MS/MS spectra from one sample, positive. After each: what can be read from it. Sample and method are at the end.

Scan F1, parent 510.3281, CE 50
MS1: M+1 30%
[70.065|999 = C4H8N+,72.081|513 = C4H10N+,96.979|40,116.071|172 = C5H10NO2+,157.816|52,171.149|156 = C9H19N2O+,199.144|93 = C10H19N2O2+,213.124|441 = C10H17N2O3+]
-> [M+H]+ of C25H43N5O6; a weak lead is CC(C)C(N)C(=O)NC(C(=O)NC(C(=O)N1CCCC1C(=O)N1CCCC1C(=O)O)C(C)C)C(C)C or something close to it. Class: Polypeptides. Eluted at 4.4 min.
Possible structures for C25H43N5O6 [M+H]+ (probability): CC(C)C(N)C(=O)NC(C(=O)NC(C(=O)N1CCCC1C(=O)N1CCCC1C(=O)O)C(C)C)C(C)C: 47% | not listed: 53%

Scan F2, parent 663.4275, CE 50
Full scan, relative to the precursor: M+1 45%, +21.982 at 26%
[70.065|236 = C4H8N+,86.096|999 = C5H12N+,128.107|266 = C7H14NO+,173.129|692 = C8H17N2O2+,185.065|157 = C5H13O7+,187.145|182,201.123|216 = C9H17N2O3+,383.137|160,477.867|149,551.368|133 = C28H49N5O6+•,594.093|142]
-> Tentative composition C30H59N6O10+. Eluted at 4.4 min.
Possible structures for C15H29N3O5 [2M+H]+ (probability): Thr-Val-Leu, CC(C)CC(NC(=O)C(NC(=O)C(N)C(C)O)C(C)C)C(=O)O: 12% | not listed: 88%

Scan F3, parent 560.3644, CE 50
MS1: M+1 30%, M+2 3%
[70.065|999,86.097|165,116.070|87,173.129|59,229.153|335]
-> Low-mass fragments fit 116.070 C5H10NO2+, 86.097 C5H12N+, 70.065 C4H8N+. Eluted at 4.4 min.

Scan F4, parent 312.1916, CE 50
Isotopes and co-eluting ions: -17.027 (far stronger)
[70.065|999 = C4H8N+,84.081|69 = C5H10N+,85.040|79 = C3H5N2O+,112.076|50 = C6H10NO+,116.071|113 = C5H10NO2+,169.133|216 = C9H17N2O+,225.158|49,310.256|49]
-> [M+H]+ of C15H25N3O4; a weak lead is Pro-Val-Pro, CC(C)C(NC(=O)C1CCCN1)C(=O)N1CCCC1C(=O)O or something close to it. Class: Carboxylic acids and derivatives. Eluted at 4.5 min.
Possible structures for C15H25N3O4 [M+H]+ (probability): Pro-Val-Pro, CC(C)C(NC(=O)C1CCCN1)C(=O)N1CCCC1C(=O)O: 63% | Val-pro-pro, CC(C)C(N)C(=O)N1CCCC1C(=O)N1CCCC1C(=O)O: 6% | not listed: 31%

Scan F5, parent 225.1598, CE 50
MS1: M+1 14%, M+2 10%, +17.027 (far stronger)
[53.910|17,67.054|19,69.070|37,70.065|579 = C4H8N+,84.081|383 = C5H10N+,85.040|77 = C3H5N2O+,85.084|33,86.043|35,86.096|85 = C5H12N+,87.100|65,98.060|27,111.093|19,112.075|90 = C6H10NO+,113.079|52,113.108|25,114.111|30,125.071|681 = C6H9N2O+,141.103|39,142.105|51,153.066|56 = C7H9N2O2+ loss of C5H12,153.147|40,154.074|195 = C7H10N2O2+•,181.133|118 = C10H17N2O+ loss of C2H4O,198.168|61,209.103|37,209.128|999 = C11H17N2O2+ loss of CH4]
-> Likely formula C12H20N2O2 ([M+H]+, ion C12H21N2O2+). Eluted at 4.4 min.
Possible structures for C12H20N2O2 [M+H]+ (probability): CCC(C)CC1NC(=O)C2CCCN2C1=O: 35% | CC(C)CC1NC(=O)C2CCCCN2C1=O: 15% | Prolyldiketopiperazine B, CC(C)CCC1NC(=O)C2CCCN2C1=O: 4% | not listed: 46%

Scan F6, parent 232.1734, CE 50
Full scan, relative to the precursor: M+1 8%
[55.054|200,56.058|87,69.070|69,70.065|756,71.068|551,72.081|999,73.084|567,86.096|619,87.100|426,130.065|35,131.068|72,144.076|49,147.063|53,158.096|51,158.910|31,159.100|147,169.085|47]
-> [M+H]+ of C11H22N2O3; a weak lead is ValylIsoleucine, CCC(C)C(NC(=O)C(N)C(C)C)C(=O)O or something close to it. Class: Carboxylic acids and derivatives. The selected precursor is its M+1 isotope peak. Eluted at 4.4 min.

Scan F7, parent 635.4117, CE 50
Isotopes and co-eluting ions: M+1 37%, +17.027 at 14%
[72.081|311 = C4H10N+,84.081|343 = C5H10N+,86.097|759 = C5H12N+,225.159|903 = C12H21N2O2+,242.187|999 = C12H24N3O2+,394.038|276,616.848|294]
-> Tentative composition C32H55N6O7+. Eluted at 4.4 min.

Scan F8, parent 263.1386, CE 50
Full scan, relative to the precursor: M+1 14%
[70.065|999 = C4H8N+,116.071|22,120.081|46 = C8H10N+]
-> [M+H]+ of C14H18N2O3; a weak lead is Prolylyphenylalanine, O=C(O)C(Cc1ccccc1)NC(=O)C1CCCN1 or something close to it. Class: Carboxylic acids and derivatives. Eluted at 4.5 min.
Possible structures for C14H18N2O3 [M+H]+ (probability): Prolylyphenylalanine, O=C(O)C(Cc1ccccc1)NC(=O)C1CCCN1: 58% | not listed: 42%

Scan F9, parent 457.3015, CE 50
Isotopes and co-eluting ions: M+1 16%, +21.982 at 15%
[70.065|999 = C4H8N+,81.918|103,86.096|150 = C5H12N+,185.092|122 = C8H13N2O3+,359.049|104]
-> Tentative composition C22H41N4O6+. Eluted at 4.5 min.

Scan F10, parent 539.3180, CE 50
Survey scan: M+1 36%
[70.065|999 = C4H8N+,72.081|27,86.096|75 = C5H12N+,127.086|355 = C6H11N2O+,139.087|12,155.081|245 = C7H11N2O2+,169.133|28,181.096|13,183.149|64 = C10H19N2O+,215.139|102 = C10H19N2O3+,226.155|19,250.155|24,254.149|14,268.166|17,272.160|60 = C12H22N3O4+]
-> [M+H]+ of C25H42N6O7; a weak lead is CCC(C)C(NC(=O)C1CCCN1C(=O)CN)C(=O)NCC(=O)N1CCCC1C(=O)NC(C(=O)O)C(C)C or something close to it. Class: Polypeptides. Eluted at 4.4 min.
Possible structures for C25H42N6O7 [M+H]+ (probability): CCC(C)C(NC(=O)C1CCCN1C(=O)CN)C(=O)NCC(=O)N1CCCC1C(=O)NC(C(=O)O)C(C)C: 24% | CC(C)CC(NC(=O)C1CCCN1C(=O)CN)C(=O)NCC(=O)N1CCCC1C(=O)NC(C(=O)O)C(C)C (in silico): 5% | not listed: 71%

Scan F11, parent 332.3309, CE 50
[56.049|19,58.065|162 = C3H8N+,60.044|208,69.070|98 = C5H9+,72.081|55 = C4H10N+,74.060|126,84.044|18,86.096|999 = C5H12N+,87.055|51,91.054|315 = C7H7+,101.071|59,105.066|26,120.862|16,128.107|97,132.102|32,142.123|22,173.128|681,187.144|189,240.269|74 = C16H34N+ loss of C7H8,332.330|158 = precursor]
-> Likely Benzyl-dimethyl-tetradecylammonium, CCCCCCCCCCCCCC[N+](C)(C)Cc1ccccc1 or a close isomer (C23H42N, [M]+). Class: Benzene and substituted derivatives. The spectrum may be mixed. Eluted at 4.4 min.
Possible structures for C23H42N [M]+ (probability): Benzyl-dimethyl-tetradecylammonium, CCCCCCCCCCCCCC[N+](C)(C)Cc1ccccc1: 79% | benzyl-dodecyl-diethylazanium, CCCCCCCCCCCC[N+](CC)(CC)Cc1ccccc1: 7% | not listed: 14%

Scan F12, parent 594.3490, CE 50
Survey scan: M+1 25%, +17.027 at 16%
[70.065|999 = C4H8N+,120.081|251 = C8H10N+,251.822|226,366.859|221]
-> Tentative composition C29H48N5O8+. This scan alone may not settle the call. Eluted at 4.4 min.

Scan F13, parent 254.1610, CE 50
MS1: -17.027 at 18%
[70.065|288 = C4H8N+,84.081|23,98.060|164 = C5H8NO+,110.071|15,122.097|50 = C8H12N+,125.071|209 = C6H9N2O+,141.929|16,152.113|13,167.118|215 = C9H15N2O+ loss of C2H5N3O,194.129|96 = C10H16N3O+ loss of CH4N2O,195.113|999 = C10H15N2O2+ loss of CH5N3,208.953|16,209.128|50,237.134|15,254.161|270 = precursor]
-> [M+H]+ of C11H19N5O2; a weak lead is Verpacamide A, NC(N)=NCCCC1NC(=O)C2CCCN2C1=O or something close to it. Class: Carboxylic acids and derivatives. Eluted at 4.5 min.
Possible structures for C11H19N5O2 [M+H]+ (probability): Verpacamide A, NC(N)=NCCCC1NC(=O)C2CCCN2C1=O: 58% | not listed: 42%

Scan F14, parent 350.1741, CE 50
[56.050|133 = C3H6N+,59.949|98,72.081|647 = C4H10N+,74.060|443 = C3H8NO+,101.071|227 = C4H9N2O+,109.003|91 = C4HN2O2+,128.107|246 = C7H14NO+,173.129|999 = C8H17N2O2+]
-> [M+H]+ of C14H27N3O5S; a weak lead is Thr-Val-Met, CSCCC(NC(=O)C(NC(=O)C(N)C(C)O)C(C)C)C(=O)O or something close to it. Class: Carboxylic acids and derivatives. Eluted at 4.4 min.
Possible structures for C14H27N3O5S [M+H]+ (probability): Thr-Val-Met, CSCCC(NC(=O)C(NC(=O)C(N)C(C)O)C(C)C)C(=O)O: 66% | Val-Thr-Met, CSCCC(NC(=O)C(NC(=O)C(N)C(C)C)C(C)O)C(=O)O: 5% | not listed: 29%

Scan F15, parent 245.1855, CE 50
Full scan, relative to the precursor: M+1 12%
[69.070|80 = C5H9+,70.065|174 = C4H8N+,72.081|12,84.081|26,86.096|999 = C5H12N+,98.060|16,120.081|34,125.070|14,132.103|16,154.075|19,188.997|12,201.114|11,228.167|18]
-> [M+H]+ of C12H24N2O3; a weak lead is H-Leu-Ile-OH, CCC(C)C(NC(=O)C(N)CC(C)C)C(=O)O or something close to it. Class: Carboxylic acids and derivatives. Eluted at 4.4 min.

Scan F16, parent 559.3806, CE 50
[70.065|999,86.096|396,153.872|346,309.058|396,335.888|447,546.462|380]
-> Tentative composition C26H51N6O7+. This scan alone may not settle the call. Much of the strong signal is not assigned to this ion. Eluted at 4.4 min.

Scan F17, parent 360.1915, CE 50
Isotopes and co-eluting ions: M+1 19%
[70.065|999 = C4H8N+,72.081|17,84.044|12,86.096|38,98.060|19,116.070|81 = C5H10NO2+,120.081|104 = C8H10N+,217.134|92 = C13H17N2O+,263.139|82 = C14H19N2O3+ loss of C5H7NO]
-> Likely Pro-Pro-Phe, O=C(O)C(Cc1ccccc1)NC(=O)C1CCCN1C(=O)C1CCCN1 or a close isomer (C19H25N3O4, [M+H]+). Class: Polypeptides. Eluted at 4.4 min.
Possible structures for C19H25N3O4 [M+H]+ (probability): Pro-Pro-Phe, O=C(O)C(Cc1ccccc1)NC(=O)C1CCCN1C(=O)C1CCCN1: 73% | not listed: 27%

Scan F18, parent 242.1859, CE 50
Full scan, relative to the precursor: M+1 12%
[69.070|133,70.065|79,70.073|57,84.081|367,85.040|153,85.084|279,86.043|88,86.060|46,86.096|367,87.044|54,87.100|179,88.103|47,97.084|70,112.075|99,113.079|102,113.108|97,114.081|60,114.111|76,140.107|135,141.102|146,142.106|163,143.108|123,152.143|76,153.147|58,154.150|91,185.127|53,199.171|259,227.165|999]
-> The ion is C12H24N3O2+. This scan alone may not settle the call. Much of the strong signal is not assigned to this ion. Eluted at 4.5 min.

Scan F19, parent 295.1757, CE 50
[86.096|69 = C5H12N+,91.054|342 = C7H7+,95.060|34,107.049|12,110.071|14,118.065|17,119.049|203 = C8H7O+,121.065|28,132.102|16,136.076|999 = C8H10NO+]
-> Tentative composition C14H23N4O3+. The spectrum may be mixed. Eluted at 4.5 min.

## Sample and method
Species: Escherichia coli
MS platform: Thermo Orbitrap Exploris 240
Dose: 4x MIC
Time: 0 h
Strain: clinical isolate
Material: culture supernatant
Study: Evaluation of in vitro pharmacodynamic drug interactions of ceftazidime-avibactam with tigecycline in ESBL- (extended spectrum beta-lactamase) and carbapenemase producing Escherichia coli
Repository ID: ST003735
